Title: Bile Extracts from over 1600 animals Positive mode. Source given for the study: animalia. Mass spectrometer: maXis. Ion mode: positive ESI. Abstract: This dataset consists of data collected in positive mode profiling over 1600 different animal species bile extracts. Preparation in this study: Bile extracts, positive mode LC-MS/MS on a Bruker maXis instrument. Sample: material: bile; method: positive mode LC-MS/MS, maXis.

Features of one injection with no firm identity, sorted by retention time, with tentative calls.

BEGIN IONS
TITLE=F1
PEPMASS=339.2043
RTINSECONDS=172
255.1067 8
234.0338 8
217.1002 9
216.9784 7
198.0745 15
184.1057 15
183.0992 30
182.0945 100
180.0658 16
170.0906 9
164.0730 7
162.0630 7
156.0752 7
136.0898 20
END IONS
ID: C21H27N2O2+; most likely C21H26N2O2 as [M+H]+. No structure assigned. Some main peaks are unassigned, so the spectrum may be mixed.

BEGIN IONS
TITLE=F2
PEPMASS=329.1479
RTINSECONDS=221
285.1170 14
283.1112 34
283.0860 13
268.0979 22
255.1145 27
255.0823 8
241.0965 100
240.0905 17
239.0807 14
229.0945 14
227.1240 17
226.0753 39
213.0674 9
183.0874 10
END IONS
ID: C16H22N2NaO4+; most likely C16H22N2O4 as [M+Na]+. No structure assigned. Another ion of the same compound would help confirm this.
Annotated peaks: 229.0945 C11H14N2NaO2+ | 268.0979 C14H15NNaO3+

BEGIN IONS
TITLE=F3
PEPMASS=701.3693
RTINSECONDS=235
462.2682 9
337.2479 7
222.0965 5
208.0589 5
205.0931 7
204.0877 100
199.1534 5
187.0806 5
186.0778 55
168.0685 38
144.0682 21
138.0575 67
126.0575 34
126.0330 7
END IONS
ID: Best ion formula, uncertain: C34H57N2O11S+.
Annotated peaks: 168.0685 C5H14NO3S+ | 186.0778 C8H12NO4+ | 199.1534 C12H23S+ | 204.0877 C8H14NO5+ | 337.2479 C19H33N2O3+

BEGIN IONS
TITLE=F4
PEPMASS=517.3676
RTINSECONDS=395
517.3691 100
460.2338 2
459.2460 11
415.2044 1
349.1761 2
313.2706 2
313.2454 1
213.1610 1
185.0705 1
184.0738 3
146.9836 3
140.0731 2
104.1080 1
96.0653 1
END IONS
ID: Low-mass fragments fit 140.0731 C7H10NO2+, 104.1080 C5H14NO+.

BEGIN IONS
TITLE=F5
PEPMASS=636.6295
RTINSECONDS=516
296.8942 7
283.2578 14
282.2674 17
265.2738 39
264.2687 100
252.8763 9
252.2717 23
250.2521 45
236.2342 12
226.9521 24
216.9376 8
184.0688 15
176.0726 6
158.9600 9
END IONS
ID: C41H82NO3+; most likely C41H81NO3 as [M+H]+. No structure assigned. This scan alone may not settle the call.
Annotated peaks: 250.2521 C17H32N+ | 252.2717 C17H34N+ | 264.2687 C18H34N+
